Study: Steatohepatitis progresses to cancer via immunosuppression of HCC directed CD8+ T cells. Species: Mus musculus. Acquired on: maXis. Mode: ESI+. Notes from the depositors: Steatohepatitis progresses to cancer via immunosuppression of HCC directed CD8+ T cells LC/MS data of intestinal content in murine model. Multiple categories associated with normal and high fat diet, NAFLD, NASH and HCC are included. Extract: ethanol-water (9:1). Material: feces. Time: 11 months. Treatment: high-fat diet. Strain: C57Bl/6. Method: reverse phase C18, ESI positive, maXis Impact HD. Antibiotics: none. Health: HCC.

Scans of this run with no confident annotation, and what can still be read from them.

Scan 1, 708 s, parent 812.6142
86.0940  1.7%, 124.9982  2.1%,
146.9824  3.9%, 184.0734  100.0% C5H15NO4P+,
185.0779  5.6%, 603.5296  1.2%,
625.5164  1.7%, 627.5306  1.4%,
749.5162  1.7%, 750.5176  2.2%,
808.5826  8.4%, 809.5873  10.9%,
810.5982  19.3%, 812.6134  16.0% C46H87NO8P+ (precursor)
Interpretation: Tentatively the lipid PC 38:3 (C46H86NO8P, [M+H]+). The call may need more than this one scan. Confidence 0.51.

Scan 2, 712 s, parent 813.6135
125.0007  2.1%, 146.9814  1.6%,
184.0732  100.0% C5H15NO4P+, 185.0757  4.2%,
186.0792  1.0%, 626.5223  1.2%,
629.5445  1.4%, 751.5187  1.2%,
809.5781  3.2%, 810.5969  16.5%,
811.6086  7.8%, 813.6165  6.9% C45H86N2O8P+ (precursor)
Interpretation: Best ion formula, uncertain: C45H86N2O8P+. This ion alone may not settle the call. Confidence 0.54.

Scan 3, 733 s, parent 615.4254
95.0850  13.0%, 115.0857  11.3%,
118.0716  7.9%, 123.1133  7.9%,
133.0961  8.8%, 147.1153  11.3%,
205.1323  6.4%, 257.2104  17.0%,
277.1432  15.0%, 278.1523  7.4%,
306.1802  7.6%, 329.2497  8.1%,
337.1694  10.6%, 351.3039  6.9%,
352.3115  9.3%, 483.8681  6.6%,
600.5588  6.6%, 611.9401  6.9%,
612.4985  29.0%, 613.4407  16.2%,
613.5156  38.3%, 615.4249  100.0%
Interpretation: Best ion formula, uncertain: C37H59O7+.

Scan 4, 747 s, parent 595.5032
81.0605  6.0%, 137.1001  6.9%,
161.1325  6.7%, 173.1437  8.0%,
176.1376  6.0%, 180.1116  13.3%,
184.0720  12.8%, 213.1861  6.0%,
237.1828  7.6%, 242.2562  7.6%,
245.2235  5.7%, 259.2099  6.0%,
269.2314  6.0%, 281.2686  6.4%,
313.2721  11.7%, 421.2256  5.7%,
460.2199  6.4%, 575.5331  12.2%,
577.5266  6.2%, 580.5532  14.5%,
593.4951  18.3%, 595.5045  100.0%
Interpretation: Fragments with one fitting formula: 161.1325 C12H17+. Formula: undetermined. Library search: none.

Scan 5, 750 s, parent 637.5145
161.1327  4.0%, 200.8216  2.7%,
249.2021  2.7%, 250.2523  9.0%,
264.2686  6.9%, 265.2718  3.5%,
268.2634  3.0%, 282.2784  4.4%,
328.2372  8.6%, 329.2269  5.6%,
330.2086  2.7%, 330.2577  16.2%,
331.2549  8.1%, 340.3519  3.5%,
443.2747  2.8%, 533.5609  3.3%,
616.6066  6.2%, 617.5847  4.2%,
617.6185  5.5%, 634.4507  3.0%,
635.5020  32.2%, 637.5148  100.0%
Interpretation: Fragments with one fitting formula: 161.1327 C12H17+. Formula: undetermined. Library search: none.

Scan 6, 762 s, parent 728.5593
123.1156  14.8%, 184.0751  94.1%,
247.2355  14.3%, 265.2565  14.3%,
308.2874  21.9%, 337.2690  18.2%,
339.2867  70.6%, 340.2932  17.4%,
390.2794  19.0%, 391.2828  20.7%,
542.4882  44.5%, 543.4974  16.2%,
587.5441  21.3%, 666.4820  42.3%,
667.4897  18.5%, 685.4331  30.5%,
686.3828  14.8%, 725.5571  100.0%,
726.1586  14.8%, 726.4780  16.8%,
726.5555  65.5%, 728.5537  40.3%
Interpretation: Best ion formula, uncertain: C41H79NO7P+.

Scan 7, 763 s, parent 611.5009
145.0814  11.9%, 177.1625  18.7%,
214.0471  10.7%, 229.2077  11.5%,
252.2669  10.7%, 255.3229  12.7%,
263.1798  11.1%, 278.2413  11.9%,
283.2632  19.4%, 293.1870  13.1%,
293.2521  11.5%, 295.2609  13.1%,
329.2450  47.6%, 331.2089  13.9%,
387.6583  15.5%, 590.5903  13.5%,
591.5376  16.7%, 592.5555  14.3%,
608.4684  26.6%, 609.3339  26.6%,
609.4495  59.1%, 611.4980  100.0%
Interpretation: Best ion formula, uncertain: C38H68NaO4+.

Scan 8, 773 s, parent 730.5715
83.0825  10.0%, 132.1039  10.4%,
184.0728  94.7% C5H15NO4P+, 307.2984  11.0% C21H39O+,
308.2923  16.1%, 339.2881  100.0% C21H39O3+,
340.2909  21.6%, 341.2853  9.8%,
347.2626  9.8%, 364.2547  9.8%,
367.3230  10.8% C26H41N+•, 390.2796  20.0% C27H36NO+,
392.2923  37.5% C20H43NO4P+, 587.5483  14.7%,
588.5302  13.9%, 589.5473  20.8%,
590.5592  12.8%, 591.5300  12.4%,
686.4256  14.5%, 727.5971  19.6%,
728.5548  44.2%, 730.5724  88.4% C41H81NO7P+ (precursor)
Interpretation: The ion is C41H81NO7P+. Likely class: Glycerophospholipids. A better scan would help confirm this. Confidence 0.92.

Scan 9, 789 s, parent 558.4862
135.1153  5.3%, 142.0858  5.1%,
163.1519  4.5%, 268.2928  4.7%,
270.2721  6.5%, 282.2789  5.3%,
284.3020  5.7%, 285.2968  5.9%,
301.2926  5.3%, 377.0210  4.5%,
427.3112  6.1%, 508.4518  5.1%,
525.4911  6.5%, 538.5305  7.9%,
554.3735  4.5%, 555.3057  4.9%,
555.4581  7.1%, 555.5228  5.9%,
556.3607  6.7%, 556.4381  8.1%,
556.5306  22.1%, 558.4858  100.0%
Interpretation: The ion is C34H65NNaO3+. This ion alone may not settle the call.

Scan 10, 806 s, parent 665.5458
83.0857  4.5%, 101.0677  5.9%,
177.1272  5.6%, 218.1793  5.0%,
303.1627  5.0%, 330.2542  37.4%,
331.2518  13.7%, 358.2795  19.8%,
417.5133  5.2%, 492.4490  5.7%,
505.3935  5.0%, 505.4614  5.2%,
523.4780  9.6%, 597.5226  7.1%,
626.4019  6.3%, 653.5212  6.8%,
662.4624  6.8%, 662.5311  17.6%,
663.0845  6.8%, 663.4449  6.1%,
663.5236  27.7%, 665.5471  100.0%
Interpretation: Fragments with one fitting formula: 83.0857 C6H11+. Formula: undetermined. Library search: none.

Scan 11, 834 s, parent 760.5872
90.9752  2.8%, 101.0692  5.7%,
124.9924  4.1%, 137.1070  3.3%,
146.1165  3.6%, 164.0776  3.9%,
175.0367  3.8%, 184.0747  100.0% C12H10NO+,
184.1075  4.1%, 185.0599  4.4% C12H9O2+,
185.9919  2.8%, 415.2260  2.8%,
504.6540  3.3%, 590.5261  2.8%,
617.5482  4.3% C40H73O4+, 621.4507  2.8%,
641.3697  3.3%, 709.5141  3.2%,
757.5854  7.4%, 757.6555  3.9%,
758.5815  5.9%, 760.5839  46.3% C42H83NO8P+ (precursor)
Interpretation: C42H83NO8P+; most likely C42H82NO8P as [M+H]+. No structure assigned. Likely class: Glycerophospholipids. A better scan would help confirm this. Confidence 0.84.

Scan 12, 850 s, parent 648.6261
215.0565  5.2%, 239.1165  8.2%,
252.2685  8.0% C17H34N+, 264.2393  7.7%,
264.2683  100.0% C18H34N+, 265.2706  18.3%,
275.1653  8.0%, 282.2737  23.0%,
368.3404  5.4%, 571.4041  6.3%,
601.6135  7.7%, 628.6075  13.8%,
630.5512  6.1%, 630.6165  83.8% C42H80NO2+ (H2O lost),
631.6208  25.1%, 632.6227  5.4%,
645.4927  7.3%, 645.5663  10.6%,
645.5902  10.8%, 645.6379  8.7%,
646.0960  5.8%, 646.5166  6.3%
Interpretation: Tentatively the lipid Cer 42:2;O2 (C42H81NO3, [M+H]+). A better scan would help confirm this. Confidence 0.66.

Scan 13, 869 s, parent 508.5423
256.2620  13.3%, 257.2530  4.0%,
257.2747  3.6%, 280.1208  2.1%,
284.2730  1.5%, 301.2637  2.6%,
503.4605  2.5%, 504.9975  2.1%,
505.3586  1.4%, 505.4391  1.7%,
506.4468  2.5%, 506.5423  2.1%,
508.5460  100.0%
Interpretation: Best ion formula, uncertain: C34H70NO+. A better scan would help confirm this.

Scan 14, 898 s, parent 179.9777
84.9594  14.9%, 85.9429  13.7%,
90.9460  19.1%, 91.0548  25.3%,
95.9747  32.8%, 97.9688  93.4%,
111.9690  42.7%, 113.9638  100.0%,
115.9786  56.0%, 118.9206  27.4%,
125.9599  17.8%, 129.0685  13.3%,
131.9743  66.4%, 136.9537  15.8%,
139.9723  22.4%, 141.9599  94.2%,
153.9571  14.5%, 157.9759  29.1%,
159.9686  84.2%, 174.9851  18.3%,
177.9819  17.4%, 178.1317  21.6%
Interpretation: Likely inorganic or metal-containing ion. Confidence 0.65.

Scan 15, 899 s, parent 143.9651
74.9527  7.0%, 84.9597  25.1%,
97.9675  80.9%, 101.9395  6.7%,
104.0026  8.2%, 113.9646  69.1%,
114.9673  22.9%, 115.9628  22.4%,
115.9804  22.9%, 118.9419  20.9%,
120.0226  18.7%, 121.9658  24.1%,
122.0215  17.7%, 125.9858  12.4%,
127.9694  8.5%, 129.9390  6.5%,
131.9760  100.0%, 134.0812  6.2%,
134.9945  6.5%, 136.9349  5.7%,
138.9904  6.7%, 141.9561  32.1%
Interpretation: Likely inorganic or metal-containing ion. Confidence 0.65.

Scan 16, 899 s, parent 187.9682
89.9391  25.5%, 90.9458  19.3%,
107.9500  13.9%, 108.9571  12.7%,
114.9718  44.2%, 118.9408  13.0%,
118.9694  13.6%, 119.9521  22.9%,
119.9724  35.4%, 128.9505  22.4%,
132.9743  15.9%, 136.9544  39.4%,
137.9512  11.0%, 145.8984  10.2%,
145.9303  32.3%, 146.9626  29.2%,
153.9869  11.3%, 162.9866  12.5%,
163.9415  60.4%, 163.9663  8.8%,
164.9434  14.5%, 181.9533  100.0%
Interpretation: Likely inorganic or metal-containing ion. Confidence 0.65.

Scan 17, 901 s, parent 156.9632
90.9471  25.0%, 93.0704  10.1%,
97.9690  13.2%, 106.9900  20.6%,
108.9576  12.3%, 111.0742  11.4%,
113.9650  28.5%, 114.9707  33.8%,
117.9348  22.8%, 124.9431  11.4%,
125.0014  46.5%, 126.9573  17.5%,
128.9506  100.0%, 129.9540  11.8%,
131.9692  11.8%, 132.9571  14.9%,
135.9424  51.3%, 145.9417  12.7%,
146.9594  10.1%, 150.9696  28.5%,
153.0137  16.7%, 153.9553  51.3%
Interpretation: Likely inorganic or metal-containing ion. Confidence 0.65.
